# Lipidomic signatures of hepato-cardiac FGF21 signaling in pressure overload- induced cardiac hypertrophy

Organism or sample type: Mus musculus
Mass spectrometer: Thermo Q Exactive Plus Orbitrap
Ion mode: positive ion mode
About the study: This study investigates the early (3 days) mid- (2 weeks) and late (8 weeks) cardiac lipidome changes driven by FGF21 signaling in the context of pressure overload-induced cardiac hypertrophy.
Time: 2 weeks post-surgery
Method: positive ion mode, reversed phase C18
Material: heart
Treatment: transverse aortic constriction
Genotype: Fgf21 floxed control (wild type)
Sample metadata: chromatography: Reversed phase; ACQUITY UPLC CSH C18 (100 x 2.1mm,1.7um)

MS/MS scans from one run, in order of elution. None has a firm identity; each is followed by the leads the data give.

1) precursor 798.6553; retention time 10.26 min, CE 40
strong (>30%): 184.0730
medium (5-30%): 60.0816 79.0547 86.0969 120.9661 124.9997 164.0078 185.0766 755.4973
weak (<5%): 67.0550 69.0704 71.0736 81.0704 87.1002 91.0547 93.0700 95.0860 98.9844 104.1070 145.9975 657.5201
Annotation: Lipid SM 41:3;O2 (C46H89N2O6P, [M+H]+); chains and positions are not fixed. What was isolated is the M+1 isotope of that ion. (p = 0.91) The spectrum may be mixed.

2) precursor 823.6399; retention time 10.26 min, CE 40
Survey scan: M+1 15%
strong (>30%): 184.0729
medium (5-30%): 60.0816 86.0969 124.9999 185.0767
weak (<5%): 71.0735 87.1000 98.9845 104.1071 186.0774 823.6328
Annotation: Low-mass fragments fit 86.0969 C5H12N+, 60.0816 C3H10N+. No confident formula. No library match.

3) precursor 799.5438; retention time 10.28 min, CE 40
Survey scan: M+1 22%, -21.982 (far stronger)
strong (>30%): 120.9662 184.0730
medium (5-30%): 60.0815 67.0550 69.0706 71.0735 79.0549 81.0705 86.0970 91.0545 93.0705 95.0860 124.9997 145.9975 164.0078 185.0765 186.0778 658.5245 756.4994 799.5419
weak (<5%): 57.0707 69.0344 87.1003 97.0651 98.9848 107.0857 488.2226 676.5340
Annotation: Ion formula probably C45H78NNaO7P+. Likely class: Glycerophospholipids. What was isolated is the M+1 isotope of that ion. (p = 0.88)

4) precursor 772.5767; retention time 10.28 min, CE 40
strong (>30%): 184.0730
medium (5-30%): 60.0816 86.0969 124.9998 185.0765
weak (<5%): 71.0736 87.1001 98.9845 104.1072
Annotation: Composition C43H81NO8P+; not identified further. What was isolated is the M+2 isotope of that ion. (p = 0.90) The spectrum may be mixed.

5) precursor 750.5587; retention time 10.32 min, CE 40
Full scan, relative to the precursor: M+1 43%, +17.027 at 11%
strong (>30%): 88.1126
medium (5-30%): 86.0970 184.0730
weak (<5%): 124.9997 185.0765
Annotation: Low-mass fragments fit 88.1126 C5H14N+, 86.0970 C5H12N+. No confident formula. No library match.

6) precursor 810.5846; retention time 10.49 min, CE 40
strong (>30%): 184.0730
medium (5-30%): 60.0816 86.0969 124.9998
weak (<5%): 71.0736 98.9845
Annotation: Low-mass fragments fit 86.0969 C5H12N+, 60.0816 C3H10N+. No confident formula. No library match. The spectrum may be mixed.

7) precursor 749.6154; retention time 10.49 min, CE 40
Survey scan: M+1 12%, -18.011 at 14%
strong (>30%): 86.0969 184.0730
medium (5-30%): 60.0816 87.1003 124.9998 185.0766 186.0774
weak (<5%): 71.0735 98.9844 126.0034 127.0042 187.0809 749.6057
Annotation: Low-mass fragments fit 86.0969 C5H12N+, 60.0816 C3H10N+. Tentative formulas, best first: C41H86N2O7P+ 0.39. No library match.

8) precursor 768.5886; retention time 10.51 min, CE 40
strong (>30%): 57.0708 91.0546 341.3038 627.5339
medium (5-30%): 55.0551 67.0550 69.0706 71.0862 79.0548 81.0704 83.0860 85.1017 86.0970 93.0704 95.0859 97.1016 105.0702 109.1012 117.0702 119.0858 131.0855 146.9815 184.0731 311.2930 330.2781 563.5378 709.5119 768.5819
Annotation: Ion formula probably C44H83NO7P+. Another ion of the same compound would help confirm this. (p = 0.72) The spectrum may be mixed.
Annotated peaks: 55.0551: C4H7+; 57.0708: C4H9+; 67.0550: C5H7+; 69.0706: C5H9+; 71.0862: C5H11+; 79.0548: C6H7+; 81.0704: C6H9+; 83.0860: C6H11+; 85.1017: C6H13+; 86.0970: C5H12N+; 91.0546: C7H7+; 93.0704: C7H9+; 95.0859: C7H11+; 97.1016: C7H13+; 105.0702: C8H9+; 109.1012: C8H13+; 117.0702: C9H9+; 119.0858: C9H11+; 131.0855: C10H11+; 627.5339: C41H71O4+

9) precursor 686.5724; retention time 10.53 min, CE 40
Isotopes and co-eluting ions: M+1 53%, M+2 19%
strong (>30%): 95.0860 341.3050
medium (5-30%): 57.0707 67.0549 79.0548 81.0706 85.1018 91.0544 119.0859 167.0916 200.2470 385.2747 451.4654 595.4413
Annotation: Ion formula probably C43H76NO5+.
Annotated peaks: 57.0707: C4H9+; 67.0549: C5H7+; 79.0548: C6H7+; 81.0706: C6H9+; 85.1018: C6H13+; 91.0544: C7H7+; 95.0860: C7H11+; 119.0859: C9H11+; 167.0916: C6H15O5+; 341.3050: C21H41O3+; 385.2747: C25H37O3+

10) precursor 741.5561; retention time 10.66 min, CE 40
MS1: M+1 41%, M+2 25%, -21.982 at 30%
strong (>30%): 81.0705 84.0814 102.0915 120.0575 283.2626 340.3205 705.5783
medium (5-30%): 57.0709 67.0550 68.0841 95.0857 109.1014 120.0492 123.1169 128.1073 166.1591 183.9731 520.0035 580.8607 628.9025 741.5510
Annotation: Low-mass fragments fit 166.1591 C11H20N+, 123.1169 C9H15+, 109.1014 C8H13+, 95.0857 C7H11+, 84.0814 C5H10N+, 81.0705 C6H9+, 67.0550 C5H7+, 57.0709 C4H9+. No confident formula. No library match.

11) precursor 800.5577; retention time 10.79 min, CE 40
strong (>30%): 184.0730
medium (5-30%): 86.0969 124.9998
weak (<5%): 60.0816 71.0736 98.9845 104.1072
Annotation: Tentatively the lipid PC 34:0 (C42H84NO8P, [M+K]+). Another ion of the same compound would help confirm this. (p = 0.60) The spectrum may be mixed.
Annotated peaks: 60.0816: C3H10N+; 86.0969: C5H12N+

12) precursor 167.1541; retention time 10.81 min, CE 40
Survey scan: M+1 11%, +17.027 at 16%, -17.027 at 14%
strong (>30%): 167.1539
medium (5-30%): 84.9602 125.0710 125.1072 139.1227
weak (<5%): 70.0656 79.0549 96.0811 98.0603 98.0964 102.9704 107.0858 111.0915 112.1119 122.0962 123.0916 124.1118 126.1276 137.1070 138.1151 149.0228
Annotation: Composition C10H19N2+; not identified further. (p = 0.99).
Annotated peaks: 70.0656: C4H8N+; 79.0549: C6H7+; 96.0811: C6H10N+; 98.0964: C6H12N+; 107.0858: C8H11+; 111.0915: C6H11N2+; 112.1119: C7H14N+; 122.0962: C8H12N+; 123.0916: C7H11N2+; 124.1118: C8H14N+; 125.1072: C7H13N2+; 126.1276: C8H16N+; 137.1070: C8H13N2+; 139.1227: C8H15N2+; 167.1539: C10H19N2+ precursor

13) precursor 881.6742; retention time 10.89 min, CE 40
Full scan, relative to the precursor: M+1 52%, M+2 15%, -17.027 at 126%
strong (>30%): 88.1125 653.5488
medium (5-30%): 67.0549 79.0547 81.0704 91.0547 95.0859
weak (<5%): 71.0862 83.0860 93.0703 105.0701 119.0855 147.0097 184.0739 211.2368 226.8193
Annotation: Low-mass fragments fit 95.0859 C7H11+, 91.0547 C7H7+, 88.1125 C5H14N+, 81.0704 C6H9+, 79.0547 C6H7+, 67.0549 C5H7+. No confident formula. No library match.

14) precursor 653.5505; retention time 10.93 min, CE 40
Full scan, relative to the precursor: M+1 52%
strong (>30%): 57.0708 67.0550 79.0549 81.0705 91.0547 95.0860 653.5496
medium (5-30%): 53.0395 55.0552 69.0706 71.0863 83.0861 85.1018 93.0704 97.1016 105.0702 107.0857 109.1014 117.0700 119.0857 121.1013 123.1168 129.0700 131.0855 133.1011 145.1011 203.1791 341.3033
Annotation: Ion C43H73O4+, likely [M+H-H2O]+ of C43H74O5; structure open. (p = 0.88).
Annotated peaks: 53.0395: C4H5+; 55.0552: C4H7+; 57.0708: C4H9+; 67.0550: C5H7+; 69.0706: C5H9+; 71.0863: C5H11+; 79.0549: C6H7+; 81.0705: C6H9+; 83.0861: C6H11+; 85.1018: C6H13+; 91.0547: C7H7+; 93.0704: C7H9+; 95.0860: C7H11+; 97.1016: C7H13+; 105.0702: C8H9+; 107.0857: C8H11+; 109.1014: C8H13+; 117.0700: C9H9+; 119.0857: C9H11+; 121.1013: C9H13+; 123.1168: C9H15+; 129.0700: C10H9+; 131.0855: C10H11+; 133.1011: C10H13+; 145.1011: C11H13+; 203.1791: C15H23+; 653.5496: C43H73O4+ precursor

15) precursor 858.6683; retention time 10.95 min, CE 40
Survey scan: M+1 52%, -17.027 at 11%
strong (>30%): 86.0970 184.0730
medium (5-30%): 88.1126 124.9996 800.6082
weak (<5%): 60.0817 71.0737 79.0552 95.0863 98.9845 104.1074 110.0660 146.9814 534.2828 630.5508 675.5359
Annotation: Low-mass fragments fit 88.1126 C5H14N+, 86.0970 C5H12N+. No confident formula. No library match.
